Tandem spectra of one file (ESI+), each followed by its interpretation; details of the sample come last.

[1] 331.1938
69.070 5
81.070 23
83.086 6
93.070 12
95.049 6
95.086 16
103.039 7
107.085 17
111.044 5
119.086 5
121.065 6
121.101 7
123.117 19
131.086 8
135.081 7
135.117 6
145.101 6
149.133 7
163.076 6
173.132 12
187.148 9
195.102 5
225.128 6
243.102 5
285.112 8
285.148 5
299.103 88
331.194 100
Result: Small ions: 173.132 C13H17+, 149.133 C11H17+, 145.101 C11H13+, 135.117 C10H15+, 131.086 C10H11+, 123.117 C9H15+, 121.101 C9H13+, 121.065 C8H9O+, 119.086 C9H11+, 111.044 C6H7O2+, 107.085 C8H11+, 103.039 C4H7O3+, 95.086 C7H11+, 95.049 C6H7O+, 93.070 C7H9+, 83.086 C6H11+, 81.070 C6H9+, 69.070 C5H9+. Eluted at 6.9 min.

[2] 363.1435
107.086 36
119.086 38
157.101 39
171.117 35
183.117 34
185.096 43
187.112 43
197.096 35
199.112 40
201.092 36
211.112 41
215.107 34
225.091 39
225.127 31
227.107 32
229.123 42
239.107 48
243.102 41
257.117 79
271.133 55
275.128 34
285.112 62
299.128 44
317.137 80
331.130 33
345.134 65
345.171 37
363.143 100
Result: Likely formula C19H22O7 ([M+H]+, ion C19H23O7+). Eluted at 7.2 min.
Annotated peaks: 363.143 C19H23O7+ (precursor) | 345.134 C19H21O6+ | 299.128 C18H19O4+ | 285.112 C17H17O4+ | 275.128 C16H19O4+ | 271.133 C17H19O3+ | 257.117 C16H17O3+ | 243.102 C15H15O3+ | 239.107 C16H15O2+ | 229.123 C15H17O2+ | 227.107 C15H15O2+ | 225.127 C16H17O+ | 225.091 C15H13O2+ | 215.107 C14H15O2+ | 211.112 C15H15O+ | 201.092 C13H13O2+ | 199.112 C14H15O+ | 197.096 C14H13O+ | 187.112 C13H15O+ | 185.096 C13H13O+ | 183.117 C14H15+ | 171.117 C13H15+ | 157.101 C12H13+ | 119.086 C9H11+ | 107.086 C8H11+

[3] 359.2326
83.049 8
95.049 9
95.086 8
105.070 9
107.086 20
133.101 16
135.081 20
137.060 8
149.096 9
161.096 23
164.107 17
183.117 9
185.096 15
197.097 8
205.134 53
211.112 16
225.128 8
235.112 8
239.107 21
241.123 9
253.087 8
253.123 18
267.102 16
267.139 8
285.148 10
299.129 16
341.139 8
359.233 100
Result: Likely formula C21H30N2O3 ([M+H]+, ion C21H31N2O3+). A better scan would help confirm this. Eluted at 7.3 min.
Annotated peaks: 359.233 C21H31N2O3+ (precursor) | 285.148 C18H21O3+ | 267.139 C18H19O2+ | 241.123 C16H17O2+ | 225.128 C16H17O+ | 211.112 C15H15O+ | 205.134 C12H17N2O+ | 197.097 C14H13O+ | 185.096 C13H13O+ | 183.117 C14H15+ | 164.107 C10H14NO+ | 161.096 C11H13O+ | 149.096 C10H13O+ | 137.060 C8H9O2+ | 135.081 C9H11O+ | 133.101 C10H13+ | 107.086 C8H11+ | 105.070 C8H9+ | 95.086 C7H11+ | 95.049 C6H7O+ | 83.049 C5H7O+

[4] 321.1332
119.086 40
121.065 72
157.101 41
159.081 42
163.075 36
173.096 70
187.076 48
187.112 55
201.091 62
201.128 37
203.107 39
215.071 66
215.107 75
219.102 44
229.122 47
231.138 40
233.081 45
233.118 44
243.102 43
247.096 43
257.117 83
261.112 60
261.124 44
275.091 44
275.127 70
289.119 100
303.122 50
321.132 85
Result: Likely formula C17H20O6 ([M+H]+, ion C17H21O6+). Eluted at 7.0 min.
Annotated peaks: 321.132 C17H21O6+ (precursor) | 303.122 C17H19O5+ | 275.127 C16H19O4+ | 275.091 C15H15O5+ | 261.112 C15H17O4+ | 257.117 C16H17O3+ | 247.096 C14H15O4+ | 243.102 C15H15O3+ | 233.118 C14H17O3+ | 233.081 C13H13O4+ | 231.138 C15H19O2+ | 229.122 C15H17O2+ | 219.102 C13H15O3+ | 215.107 C14H15O2+ | 215.071 C13H11O3+ | 203.107 C13H15O2+ | 201.128 C14H17O+ | 201.091 C13H13O2+ | 187.112 C13H15O+ | 187.076 C12H11O2+ | 173.096 C12H13O+ | 163.075 C10H11O2+ | 159.081 C11H11O+ | 157.101 C12H13+ | 121.065 C8H9O+ | 119.086 C9H11+
Chance of each structure for C17H20O6 [M+H]+: Oidiolactone A, COC1OC(=O)C=C2C3(C)CCCC4(C)C(=O)OC(C43)C3OC213, p=0.26 | Oidiolactone I, COC(=O)C=C1C2(C)CCCC3(C)C(=O)OC(C32)C2OC12C=O, p=0.12 | CC1(C)CC2(O)C(=O)OC3OC45CCCC46C(CC1C326)OC5=O, p=0.09 | CCC1OC(=O)C2=C1CC1OC(=O)C3(C)C(O)C4OC4C2(C)C13, p=0.05 | CC(C)(C)C12CC3OC(=O)C4(CCCC34C13COC(=O)C3=O)O2, p=0.04 | not listed, p=0.44

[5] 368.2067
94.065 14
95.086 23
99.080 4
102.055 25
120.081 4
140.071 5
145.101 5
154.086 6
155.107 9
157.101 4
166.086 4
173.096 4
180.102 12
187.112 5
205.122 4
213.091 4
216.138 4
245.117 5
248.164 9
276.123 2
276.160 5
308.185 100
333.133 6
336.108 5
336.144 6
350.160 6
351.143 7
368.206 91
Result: Likely formula C19H29NO6 ([M+H]+, ion C19H30NO6+). Eluted at 7.6 min.
Annotated peaks: 368.206 C19H30NO6+ (precursor) | 308.185 C17H26NO4+ | 276.160 C16H22NO3+ | 248.164 C15H22NO2+ | 216.138 C14H18NO+ | 187.112 C13H15O+ | 180.102 C10H14NO2+ | 173.096 C12H13O+ | 155.107 C9H15O2+ | 154.086 C8H12NO2+ | 145.101 C11H13+ | 140.071 C7H10NO2+ | 102.055 C4H8NO2+ | 95.086 C7H11+ | 94.065 C6H8N+

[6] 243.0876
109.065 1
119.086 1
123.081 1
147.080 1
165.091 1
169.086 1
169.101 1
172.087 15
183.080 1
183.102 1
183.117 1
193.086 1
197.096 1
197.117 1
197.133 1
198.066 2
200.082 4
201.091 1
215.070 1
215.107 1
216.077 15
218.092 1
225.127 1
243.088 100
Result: [M+H]+ of C12H10N4O2; best candidate, uncertain: lumichrome, Cc1cc2nc3[nH]c(=O)[nH]c(=O)c3nc2cc1C. Eluted at 7.5 min.
Annotated peaks: 243.088 C12H11N4O2+ (precursor) | 216.077 C11H10N3O2+ | 200.082 C11H10N3O+ | 198.066 C11H8N3O+ | 172.087 C10H10N3+ | 147.080 C10H11O+ | 119.086 C9H11+
Chance of each structure for C12H10N4O2 [M+H]+: lumichrome, Cc1cc2nc3[nH]c(=O)[nH]c(=O)c3nc2cc1C, p=0.65 | 8,9-dimethyl-1H-pyrimido[5,4-c]cinnoline-2,4-dione, Cc1cc2nnc3c(=O)[nH]c(=O)[nH]c3c2cc1C, p=0.07 | not listed, p=0.28

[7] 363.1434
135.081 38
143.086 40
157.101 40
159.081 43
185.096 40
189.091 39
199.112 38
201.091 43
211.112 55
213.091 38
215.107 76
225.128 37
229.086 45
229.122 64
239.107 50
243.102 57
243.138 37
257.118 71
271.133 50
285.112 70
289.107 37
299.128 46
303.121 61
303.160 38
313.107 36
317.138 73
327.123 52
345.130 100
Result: Likely formula C19H22O7 ([M+H]+, ion C19H23O7+). Eluted at 7.5 min.
Annotated peaks: 327.123 C19H19O5+ | 317.138 C18H21O5+ | 313.107 C18H17O5+ | 299.128 C18H19O4+ | 289.107 C16H17O5+ | 285.112 C17H17O4+ | 271.133 C17H19O3+ | 257.118 C16H17O3+ | 243.138 C16H19O2+ | 243.102 C15H15O3+ | 239.107 C16H15O2+ | 229.122 C15H17O2+ | 229.086 C14H13O3+ | 225.128 C16H17O+ | 215.107 C14H15O2+ | 213.091 C14H13O2+ | 211.112 C15H15O+ | 201.091 C13H13O2+ | 199.112 C14H15O+ | 189.091 C12H13O2+ | 185.096 C13H13O+ | 159.081 C11H11O+ | 157.101 C12H13+ | 143.086 C11H11+ | 135.081 C9H11O+
Chance of each structure for C19H22O7 [M+H]+: Nagilactone C, CC(C)c1oc(=O)cc2c1C(O)C1OC(=O)C3(C)C(O)C4OC4C2(C)C13, p=0.30 | COC(=O)CC1OC(=O)C=C2C3(C)CCCC4(C)C(=O)OC(C43)C3OC213, p=0.18 | CC(CO)C1OC(=O)C=C2C3(C)CC4OC4C4(C)C(=O)OC(C34)C3OC213, p=0.05 | CCC(=O)OC1C2OC(=O)C34C5CC6OC(=O)C3(C1OC24C)C6C5(C)C, p=0.04 | not listed, p=0.43

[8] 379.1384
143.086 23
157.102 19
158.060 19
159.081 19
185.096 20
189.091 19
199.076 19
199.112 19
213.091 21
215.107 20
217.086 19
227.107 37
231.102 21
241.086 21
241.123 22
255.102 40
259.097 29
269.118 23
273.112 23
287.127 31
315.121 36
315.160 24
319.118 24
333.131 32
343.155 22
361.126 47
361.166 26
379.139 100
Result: Composition C19H23O8+; not identified further. Eluted at 7.1 min.
Annotated peaks: 379.139 C19H23O8+ (precursor) | 319.118 C17H19O6+ | 287.127 C17H19O4+ | 273.112 C16H17O4+ | 269.118 C17H17O3+ | 259.097 C15H15O4+ | 255.102 C16H15O3+ | 241.123 C16H17O2+ | 241.086 C15H13O3+ | 231.102 C14H15O3+ | 227.107 C15H15O2+ | 217.086 C13H13O3+ | 215.107 C14H15O2+ | 213.091 C14H13O2+ | 199.112 C14H15O+ | 199.076 C13H11O2+ | 189.091 C12H13O2+ | 185.096 C13H13O+ | 159.081 C11H11O+ | 157.102 C12H13+ | 143.086 C11H11+

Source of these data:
Listed for the study as a whole: Synechococcus, environmental samples
Mass spectrometer: Q Exactive
Preparation in this study: Positive mode LC-MS/MS on a Q Exactive; marine dissolved organic matter and algal extracts.
Study design: Interlaboratory comparison of LC-MS/MS profiling of marine dissolved organic matter and algal extracts. Samples from one lab were run in positive mode with replicate injections.
Run details: method: positive mode MS/MS, Q Exactive
Dataset: DOM Interlab-LCMS 2021 - lab22
